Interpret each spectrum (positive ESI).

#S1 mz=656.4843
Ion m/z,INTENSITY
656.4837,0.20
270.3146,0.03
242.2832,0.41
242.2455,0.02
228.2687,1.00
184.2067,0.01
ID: Tentative formulas, best first: C40H66NO6+ 0.17. RT = 0.8 min

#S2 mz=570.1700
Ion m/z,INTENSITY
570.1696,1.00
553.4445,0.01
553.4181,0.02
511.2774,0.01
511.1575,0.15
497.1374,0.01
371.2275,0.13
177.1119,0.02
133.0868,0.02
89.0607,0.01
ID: Small ions: 133.0868 C6H13O3+, 89.0607 C4H9O2+. Often a marker: 133.0868 (polyethylene glycol unit); isomers are possible. RT = 1.8 min

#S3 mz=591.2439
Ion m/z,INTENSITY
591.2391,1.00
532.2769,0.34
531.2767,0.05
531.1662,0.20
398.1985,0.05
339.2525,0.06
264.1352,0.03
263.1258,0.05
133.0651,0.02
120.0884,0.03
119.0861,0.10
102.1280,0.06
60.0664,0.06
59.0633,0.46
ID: Small ions: 119.0861 C9H11+, 102.1280 C6H16N+. RT = 2.1 min

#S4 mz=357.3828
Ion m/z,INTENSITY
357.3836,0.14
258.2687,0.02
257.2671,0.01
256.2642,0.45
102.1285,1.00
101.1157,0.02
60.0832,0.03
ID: Ion formula probably C22H49N2O+. Confidence 0.50. RT = 2.4 min.
Annotated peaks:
- 357.3836 = precursor
- 256.2642 = C16H34NO+
- 102.1285 = C6H16N+

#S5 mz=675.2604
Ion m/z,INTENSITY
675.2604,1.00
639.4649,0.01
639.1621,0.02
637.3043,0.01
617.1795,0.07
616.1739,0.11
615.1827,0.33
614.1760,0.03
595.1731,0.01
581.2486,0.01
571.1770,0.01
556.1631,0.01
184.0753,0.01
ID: Ion formula probably C33H50KO8P2+. This ion alone may not settle the call. RT = 2.5 min

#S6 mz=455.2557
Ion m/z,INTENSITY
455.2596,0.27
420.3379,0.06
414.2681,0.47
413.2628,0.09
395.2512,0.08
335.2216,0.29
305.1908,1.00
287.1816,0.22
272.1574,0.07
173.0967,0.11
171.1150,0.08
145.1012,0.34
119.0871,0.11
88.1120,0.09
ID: Small ions: 145.1012 C11H13+, 88.1120 C5H14N+. RT = 2.8 min

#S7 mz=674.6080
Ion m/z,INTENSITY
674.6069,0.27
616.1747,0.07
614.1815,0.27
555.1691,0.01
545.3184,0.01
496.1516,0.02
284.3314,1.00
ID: Tentative formulas, best first: C43H80NO4+ 0.20. RT = 3.5 min

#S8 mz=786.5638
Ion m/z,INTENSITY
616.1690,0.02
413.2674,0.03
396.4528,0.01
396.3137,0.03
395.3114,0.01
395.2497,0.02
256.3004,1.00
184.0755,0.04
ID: Ion formula probably C43H81NO9P+. RT = 3.5 min.
Annotated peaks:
- 256.3004 = C17H38N+

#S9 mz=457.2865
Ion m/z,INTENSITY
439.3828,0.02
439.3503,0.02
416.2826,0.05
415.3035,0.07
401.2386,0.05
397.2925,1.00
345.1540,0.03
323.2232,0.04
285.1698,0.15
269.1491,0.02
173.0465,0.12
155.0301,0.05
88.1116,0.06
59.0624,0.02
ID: Ion formula probably C28H42O3P+. A better scan would help confirm this. Much of the strong signal is not assigned to this ion. RT = 3.8 min

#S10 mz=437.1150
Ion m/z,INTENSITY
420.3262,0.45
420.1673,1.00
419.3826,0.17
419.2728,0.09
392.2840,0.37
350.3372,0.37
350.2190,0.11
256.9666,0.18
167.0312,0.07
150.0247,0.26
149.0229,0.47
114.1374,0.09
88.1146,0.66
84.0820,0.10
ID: Small ions: 84.0820 C5H10N+. RT = 4.6 min

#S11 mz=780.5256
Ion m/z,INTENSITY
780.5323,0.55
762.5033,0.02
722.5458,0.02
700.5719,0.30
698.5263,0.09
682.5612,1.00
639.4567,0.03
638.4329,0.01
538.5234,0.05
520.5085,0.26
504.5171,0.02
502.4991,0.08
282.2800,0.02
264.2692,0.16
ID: Tentatively CCCCCCCCCCCCCC=CC(O)C(COC1OC(CO)C(O)C(O)C1OS(=O)(=O)O)NC(=O)CCCCCCCCCCCCCCC or a related isomer (C40H77NO11S, [M+H]+). Class: Sphingolipids. Confidence 0.53. RT = 5.1 min.
Annotated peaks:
- 780.5323 = precursor
- 700.5719 = C40H78NO8+ (loss of SO3)
- 682.5612 = C40H76NO7+ (loss of H2O4S)
- 538.5234 = C34H68NO3+
- 520.5085 = C34H66NO2+
- 502.4991 = C34H64NO+
- 264.2692 = C18H34N+

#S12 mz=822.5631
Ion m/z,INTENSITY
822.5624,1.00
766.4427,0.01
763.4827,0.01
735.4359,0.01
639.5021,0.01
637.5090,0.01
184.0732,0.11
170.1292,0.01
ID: Tentatively the lipid PC 38:6;O (C46H80NO9P, [M+H]+). Confidence 0.56. RT = 5.3 min.
Annotated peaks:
- 822.5624 = precursor
- 639.5021 = C41H67O5+
- 184.0732 = C5H15NO4P+

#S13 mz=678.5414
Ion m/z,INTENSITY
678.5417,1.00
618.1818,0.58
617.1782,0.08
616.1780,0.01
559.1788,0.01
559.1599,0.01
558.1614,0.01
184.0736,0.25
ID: Ion formula probably C37H77NO7P+. RT = 5.9 min

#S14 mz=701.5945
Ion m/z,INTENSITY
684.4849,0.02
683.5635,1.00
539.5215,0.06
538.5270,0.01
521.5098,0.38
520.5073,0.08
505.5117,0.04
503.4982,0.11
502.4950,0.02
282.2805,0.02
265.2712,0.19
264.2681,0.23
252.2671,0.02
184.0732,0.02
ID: Tentative formulas, best first: C40H82N2O5P+ 0.13. RT = 6.1 min

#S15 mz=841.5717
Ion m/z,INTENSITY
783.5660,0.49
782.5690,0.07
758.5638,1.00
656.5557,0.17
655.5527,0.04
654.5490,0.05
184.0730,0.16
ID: Ion formula probably C50H82O8P+. This ion alone may not settle the call. Confidence 0.74. RT = 6.2 min.
Annotated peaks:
- 783.5660 = C48H80O6P+ (loss of C2H2O2)
- 758.5638 = C46H79O6P+•
- 184.0730 = C9H12O4+•

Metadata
Sample origin: Homo sapiens
Sample metadata: material: plasma; clinical group: scleroderma, high risk, normal pulmonary pressures; treatment: rest; method: reversed-phase LC-MS, positive mode, QTOF
Data set: Metabolomics Workbench ST000763 - GNPS - Untargeted metabolomics and lipidomics of scleroderma PAH discovery cohort
Tags: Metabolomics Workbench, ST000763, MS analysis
